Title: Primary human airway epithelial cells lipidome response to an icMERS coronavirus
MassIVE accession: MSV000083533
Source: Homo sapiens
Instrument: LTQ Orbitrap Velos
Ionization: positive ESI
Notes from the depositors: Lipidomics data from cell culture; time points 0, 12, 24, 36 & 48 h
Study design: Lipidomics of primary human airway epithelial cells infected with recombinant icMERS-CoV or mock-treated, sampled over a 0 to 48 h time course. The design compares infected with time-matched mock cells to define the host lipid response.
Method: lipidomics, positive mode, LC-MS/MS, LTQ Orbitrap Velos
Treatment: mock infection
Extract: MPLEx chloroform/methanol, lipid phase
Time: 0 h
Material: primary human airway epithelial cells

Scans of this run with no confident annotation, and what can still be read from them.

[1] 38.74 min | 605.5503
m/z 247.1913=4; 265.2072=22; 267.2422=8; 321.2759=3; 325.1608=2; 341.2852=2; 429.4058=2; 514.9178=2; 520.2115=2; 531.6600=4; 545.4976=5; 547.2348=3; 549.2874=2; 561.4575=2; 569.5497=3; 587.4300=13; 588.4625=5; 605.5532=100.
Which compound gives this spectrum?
The ion is C39H73O4+. This scan alone may not settle the call.

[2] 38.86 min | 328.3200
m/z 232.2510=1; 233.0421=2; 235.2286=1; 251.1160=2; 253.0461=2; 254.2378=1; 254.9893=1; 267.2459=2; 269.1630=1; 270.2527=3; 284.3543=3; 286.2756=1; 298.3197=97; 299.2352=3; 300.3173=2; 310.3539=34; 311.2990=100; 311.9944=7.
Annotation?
Ion formula probably C20H42NO2+. Much of the strong signal is not assigned to this ion.

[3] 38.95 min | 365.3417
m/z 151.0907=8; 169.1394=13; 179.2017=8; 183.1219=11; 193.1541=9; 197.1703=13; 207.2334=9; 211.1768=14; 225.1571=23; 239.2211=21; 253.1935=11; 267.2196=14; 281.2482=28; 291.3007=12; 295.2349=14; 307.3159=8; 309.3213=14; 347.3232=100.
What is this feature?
The ion is C24H45O2+. This scan alone may not settle the call. Much of the strong signal is not assigned to this ion.

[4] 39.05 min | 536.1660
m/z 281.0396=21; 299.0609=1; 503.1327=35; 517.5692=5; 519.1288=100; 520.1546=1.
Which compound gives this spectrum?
Likely siloxane background ion. This scan alone may not settle the call. Estimated probability 0.93.

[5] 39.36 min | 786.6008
m/z 184.0278=100 C8H9O3P+•; 184.8070=3; 433.2708=29 C22H42O6P+; 451.2954=2; 459.2965=2; 461.2549=16 C22H40NO7P+•; 485.2777=2; 503.1775=2; 504.3801=3; 522.4628=4; 601.6033=20; 699.7114=2; 701.5267=2; 727.6372=3; 728.5929=3; 743.5389=2; 768.6025=7; 769.5298=6.
Identity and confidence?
Ion formula probably C44H85NO8P+. Likely class: Glycerophospholipids. Estimated probability 0.59.

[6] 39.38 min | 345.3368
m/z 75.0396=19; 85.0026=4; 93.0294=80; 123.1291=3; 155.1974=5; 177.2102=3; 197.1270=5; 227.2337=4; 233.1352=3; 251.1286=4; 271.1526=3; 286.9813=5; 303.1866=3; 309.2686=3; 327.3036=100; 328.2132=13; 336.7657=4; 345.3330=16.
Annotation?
Ion formula probably C21H45O3+. This scan alone may not settle the call. Much of the strong signal is not assigned to this ion.

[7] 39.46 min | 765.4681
m/z 309.3167=1; 331.2941=5; 337.2799=2; 359.3808=3; 405.3426=2; 411.2751=1; 427.2209=5 C20H37NaO6P+; 429.2366=100 C20H39NaO6P+; 430.1489=2; 457.2624=78; 458.3393=2; 459.3610=3; 481.2652=8; 667.6133=3; 689.5090=1; 730.5461=2; 747.0082=2; 747.6533=21.
Annotation?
Ion formula probably C40H71NaO10P+.

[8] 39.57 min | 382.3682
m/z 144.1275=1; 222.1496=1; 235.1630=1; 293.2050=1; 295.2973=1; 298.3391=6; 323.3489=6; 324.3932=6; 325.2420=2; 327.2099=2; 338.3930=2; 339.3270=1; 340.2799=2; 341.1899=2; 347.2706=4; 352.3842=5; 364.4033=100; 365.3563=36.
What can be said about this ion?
The ion is C24H48NO2+. This scan alone may not settle the call. Much of the strong signal is not assigned to this ion.

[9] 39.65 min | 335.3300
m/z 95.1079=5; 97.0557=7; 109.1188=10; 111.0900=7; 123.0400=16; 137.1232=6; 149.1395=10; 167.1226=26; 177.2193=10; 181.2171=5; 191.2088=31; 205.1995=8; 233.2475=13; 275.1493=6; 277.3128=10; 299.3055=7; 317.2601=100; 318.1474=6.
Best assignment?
The ion is C23H43O+. This scan alone may not settle the call. Much of the strong signal is not assigned to this ion.

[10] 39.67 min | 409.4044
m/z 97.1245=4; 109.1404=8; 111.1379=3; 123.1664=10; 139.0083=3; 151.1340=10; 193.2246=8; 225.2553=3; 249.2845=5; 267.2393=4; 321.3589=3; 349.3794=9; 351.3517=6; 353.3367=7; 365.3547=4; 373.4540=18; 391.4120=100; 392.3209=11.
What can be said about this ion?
The ion is C27H53O2+. This scan alone may not settle the call. Much of the strong signal is not assigned to this ion.

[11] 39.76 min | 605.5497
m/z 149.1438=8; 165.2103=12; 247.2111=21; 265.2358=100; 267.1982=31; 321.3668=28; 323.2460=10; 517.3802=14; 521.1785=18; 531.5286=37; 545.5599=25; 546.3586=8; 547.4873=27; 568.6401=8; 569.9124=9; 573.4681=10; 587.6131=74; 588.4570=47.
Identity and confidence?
The ion is C39H73O4+. This scan alone may not settle the call.

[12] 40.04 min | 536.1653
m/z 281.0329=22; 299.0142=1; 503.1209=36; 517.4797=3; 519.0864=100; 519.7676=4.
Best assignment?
Likely siloxane background ion. This scan alone may not settle the call. Estimated probability 0.93.

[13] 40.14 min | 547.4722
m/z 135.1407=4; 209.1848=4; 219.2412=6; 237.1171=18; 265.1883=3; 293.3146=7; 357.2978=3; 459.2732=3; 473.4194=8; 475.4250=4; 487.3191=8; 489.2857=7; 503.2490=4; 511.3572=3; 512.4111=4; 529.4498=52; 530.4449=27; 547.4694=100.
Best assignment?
The ion is C35H63O4+. This scan alone may not settle the call.

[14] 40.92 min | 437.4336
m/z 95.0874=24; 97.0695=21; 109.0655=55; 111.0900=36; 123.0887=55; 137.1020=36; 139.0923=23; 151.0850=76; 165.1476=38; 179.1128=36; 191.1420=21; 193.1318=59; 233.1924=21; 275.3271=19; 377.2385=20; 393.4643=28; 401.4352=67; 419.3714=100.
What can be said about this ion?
The ion is C29H57O2+. This scan alone may not settle the call. Much of the strong signal is not assigned to this ion.

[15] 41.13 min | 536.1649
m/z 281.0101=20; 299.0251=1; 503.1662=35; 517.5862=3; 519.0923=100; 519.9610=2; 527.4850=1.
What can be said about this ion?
Likely siloxane background ion. This scan alone may not settle the call. Estimated probability 0.93.

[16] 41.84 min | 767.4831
m/z 95.0859=3; 109.1015=4; 120.9663=80; 195.0032=13 C3H9NaO6P+; 285.2428=3; 309.2428=14 C19H33O3+; 311.2585=100 C19H35O3+; 331.2240=4 C19H32NaO3+; 333.2406=13 C19H34NaO3+; 337.2741=85 C21H37O3+; 339.2903=15 C21H39O3+; 359.2562=24 C21H36NaO3+; 363.2898=3; 413.2092=3; 429.2016=16 C19H35NaO7P+; 431.2179=87; 457.2331=90; 459.2492=9.
Annotation?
Likely formula C40H73O10P ([M+Na]+, ion C40H73NaO10P+). Likely class: Glycerophospholipids. Estimated probability 0.83.

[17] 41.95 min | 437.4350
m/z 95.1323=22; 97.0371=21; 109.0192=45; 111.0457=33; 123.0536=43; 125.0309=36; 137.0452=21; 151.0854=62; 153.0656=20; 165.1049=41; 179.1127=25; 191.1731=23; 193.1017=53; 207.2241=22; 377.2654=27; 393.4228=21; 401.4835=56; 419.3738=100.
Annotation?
The ion is C29H57O2+. This scan alone may not settle the call. Much of the strong signal is not assigned to this ion.

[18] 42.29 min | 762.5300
m/z 184.0129=53; 185.0561=10; 186.0936=5; 281.2267=3; 283.1046=2; 431.1606=3; 432.1477=3; 433.1974=10 C20H34O8P+; 437.2915=3; 479.3116=3; 505.2471=2; 506.1742=4; 507.2239=5; 577.5452=100; 675.3790=2; 704.5011=3; 744.7831=14; 745.6117=3.
Best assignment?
Ion formula probably C40H77NO10P+. This ion alone may not settle the call. Estimated probability 0.67.

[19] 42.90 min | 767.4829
m/z 309.2846=3; 331.2477=3; 339.2739=4; 361.3519=1; 429.2237=100; 430.1794=2; 431.2525=31 C20H41NaO6P+; 432.1457=1; 457.2735=41 C24H42O6P+; 459.2935=67; 483.3985=2; 485.3832=2; 669.5752=1; 708.6633=1; 724.7047=1; 749.5383=16; 750.6802=4; 767.4783=8 precursor.
Annotation?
Likely formula C40H73O10P ([M+Na]+, ion C40H73NaO10P+). Likely class: Glycerophospholipids. This scan alone may not settle the call. Estimated probability 0.87.

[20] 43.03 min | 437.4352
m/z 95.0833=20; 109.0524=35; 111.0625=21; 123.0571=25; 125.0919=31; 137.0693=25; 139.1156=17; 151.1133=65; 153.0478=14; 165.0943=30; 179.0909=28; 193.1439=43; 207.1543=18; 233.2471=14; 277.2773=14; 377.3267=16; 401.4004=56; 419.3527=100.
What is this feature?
The ion is C29H57O2+. This scan alone may not settle the call. Much of the strong signal is not assigned to this ion.

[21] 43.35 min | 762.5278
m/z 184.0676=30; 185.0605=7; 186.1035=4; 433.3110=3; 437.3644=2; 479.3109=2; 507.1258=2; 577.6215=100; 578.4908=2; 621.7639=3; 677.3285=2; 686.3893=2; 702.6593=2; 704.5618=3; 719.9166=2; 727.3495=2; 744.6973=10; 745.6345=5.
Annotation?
Ion formula probably C40H77NO10P+. Much of the strong signal is not assigned to this ion.

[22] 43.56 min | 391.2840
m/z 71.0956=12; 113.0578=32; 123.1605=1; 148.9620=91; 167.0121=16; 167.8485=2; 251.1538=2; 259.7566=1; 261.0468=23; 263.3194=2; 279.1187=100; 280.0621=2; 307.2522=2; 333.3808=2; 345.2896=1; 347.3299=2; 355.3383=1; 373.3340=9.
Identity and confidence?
Ion formula probably C24H39O4+. This scan alone may not settle the call. Much of the strong signal is not assigned to this ion.

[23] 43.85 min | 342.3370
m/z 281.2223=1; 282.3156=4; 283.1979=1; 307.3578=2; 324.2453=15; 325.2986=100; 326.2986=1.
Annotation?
The ion is C21H44NO2+.

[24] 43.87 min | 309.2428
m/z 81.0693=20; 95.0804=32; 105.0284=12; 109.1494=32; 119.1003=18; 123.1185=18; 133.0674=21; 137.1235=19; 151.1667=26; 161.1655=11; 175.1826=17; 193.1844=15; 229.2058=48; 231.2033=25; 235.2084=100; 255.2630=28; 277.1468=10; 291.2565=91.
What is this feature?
Ion formula probably C19H33O3+. This scan alone may not settle the call. Much of the strong signal is not assigned to this ion.

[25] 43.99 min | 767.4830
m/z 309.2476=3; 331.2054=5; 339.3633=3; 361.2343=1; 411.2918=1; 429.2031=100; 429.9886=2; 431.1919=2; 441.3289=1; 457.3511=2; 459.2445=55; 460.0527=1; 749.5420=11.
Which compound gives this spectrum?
Likely formula C40H73O10P ([M+Na]+, ion C40H73NaO10P+). Likely class: Glycerophospholipids. This scan alone may not settle the call. Estimated probability 0.87.
